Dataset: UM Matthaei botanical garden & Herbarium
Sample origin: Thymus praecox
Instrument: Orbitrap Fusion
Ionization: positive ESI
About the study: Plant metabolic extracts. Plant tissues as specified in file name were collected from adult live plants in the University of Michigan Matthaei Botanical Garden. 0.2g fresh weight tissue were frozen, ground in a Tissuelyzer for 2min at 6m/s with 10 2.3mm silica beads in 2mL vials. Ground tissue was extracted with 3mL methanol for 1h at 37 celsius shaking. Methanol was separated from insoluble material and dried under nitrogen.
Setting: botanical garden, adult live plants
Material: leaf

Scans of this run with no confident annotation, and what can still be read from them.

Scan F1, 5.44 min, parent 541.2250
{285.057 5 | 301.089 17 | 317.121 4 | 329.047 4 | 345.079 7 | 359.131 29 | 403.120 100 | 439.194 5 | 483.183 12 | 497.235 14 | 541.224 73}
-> Ion C24H38NaO12+, likely [M+Na]+ of C24H38O12; structure open.

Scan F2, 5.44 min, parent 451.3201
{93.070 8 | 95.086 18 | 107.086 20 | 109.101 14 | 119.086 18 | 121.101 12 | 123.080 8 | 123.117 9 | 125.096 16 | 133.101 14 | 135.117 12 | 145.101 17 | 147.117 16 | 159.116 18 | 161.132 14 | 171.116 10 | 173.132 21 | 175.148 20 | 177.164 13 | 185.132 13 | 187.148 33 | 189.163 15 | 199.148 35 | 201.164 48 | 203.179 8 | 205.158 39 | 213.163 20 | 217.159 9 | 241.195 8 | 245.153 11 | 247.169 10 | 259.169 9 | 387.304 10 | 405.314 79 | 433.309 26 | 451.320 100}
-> The ion is C30H43O3+. Likely class: Prenol lipids.
Annotated peaks: m/z 93.070 C7H9+; m/z 95.086 C7H11+; m/z 107.086 C8H11+; m/z 109.101 C8H13+; m/z 119.086 C9H11+; m/z 121.101 C9H13+; m/z 123.080 C8H11O+; m/z 123.117 C9H15+; m/z 125.096 C8H13O+; m/z 133.101 C10H13+; m/z 135.117 C10H15+; m/z 145.101 C11H13+; m/z 147.117 C11H15+; m/z 159.116 C12H15+; m/z 161.132 C12H17+; m/z 171.116 C13H15+; m/z 173.132 C13H17+; m/z 175.148 C13H19+; m/z 177.164 C13H21+; m/z 185.132 C14H17+; m/z 187.148 C14H19+; m/z 189.163 C14H21+; m/z 199.148 C15H19+; m/z 201.164 C15H21+; m/z 203.179 C15H23+; m/z 205.158 C14H21O+; m/z 213.163 C16H21+; m/z 217.159 C15H21O+; m/z 241.195 C18H25+; m/z 247.169 C16H23O2+; m/z 259.169 C17H23O2+; m/z 387.304 C29H39+; m/z 451.320 C30H43O3+ precursor

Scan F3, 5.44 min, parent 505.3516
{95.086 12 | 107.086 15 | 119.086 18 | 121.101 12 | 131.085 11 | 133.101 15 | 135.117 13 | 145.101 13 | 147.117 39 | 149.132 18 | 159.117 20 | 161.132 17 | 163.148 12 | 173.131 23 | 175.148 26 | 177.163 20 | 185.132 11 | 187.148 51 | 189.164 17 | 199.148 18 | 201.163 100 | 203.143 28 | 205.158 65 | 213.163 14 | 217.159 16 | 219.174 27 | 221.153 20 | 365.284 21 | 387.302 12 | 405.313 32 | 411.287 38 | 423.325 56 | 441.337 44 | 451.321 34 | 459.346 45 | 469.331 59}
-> [M+H]+ of C30H48O6; a weak lead is Arjungenin, CC1(C)CCC2(C(=O)O)CCC3(C)C(=CCC4C5(C)CC(O)C(O)C(C)(CO)C5CCC43C)C2C1O or something close to it.
Annotated peaks: m/z 95.086 C7H11+; m/z 107.086 C8H11+; m/z 119.086 C9H11+; m/z 121.101 C9H13+; m/z 131.085 C10H11+; m/z 133.101 C10H13+; m/z 135.117 C10H15+; m/z 145.101 C11H13+; m/z 147.117 C11H15+; m/z 149.132 C11H17+; m/z 159.117 C12H15+; m/z 161.132 C12H17+; m/z 163.148 C12H19+; m/z 175.148 C13H19+; m/z 177.163 C13H21+; m/z 185.132 C14H17+; m/z 187.148 C14H19+; m/z 189.164 C14H21+; m/z 199.148 C15H19+; m/z 201.163 C15H21+; m/z 203.143 C14H19O+; m/z 205.158 C14H21O+; m/z 217.159 C15H21O+; m/z 219.174 C15H23O+; m/z 441.337 C29H45O3+; m/z 451.321 C30H43O3+; m/z 459.346 C29H47O4+; m/z 469.331 C30H45O4+
Ranked candidates for C30H48O6 [M+H]+: Myrianthic acid, CC1CCC2(C(=O)O)CCC3(C)C(=CCC4C5(C)CC(O)C(O)C(C)(CO)C5CCC43C)C2C1(C)O: 0.15; Arjungenin, CC1(C)CCC2(C(=O)O)CCC3(C)C(=CCC4C5(C)CC(O)C(O)C(C)(CO)C5CCC43C)C2C1O: 0.10; 1,2,3,19-Tetrahydroxyurs-12-en-28-oic acid, CC1CCC2(C(=O)O)CCC3(C)C(=CCC4C5(C)C(O)C(O)C(O)C(C)(C)C5CCC43C)C2C1(C)O: 0.04; other: 0.71
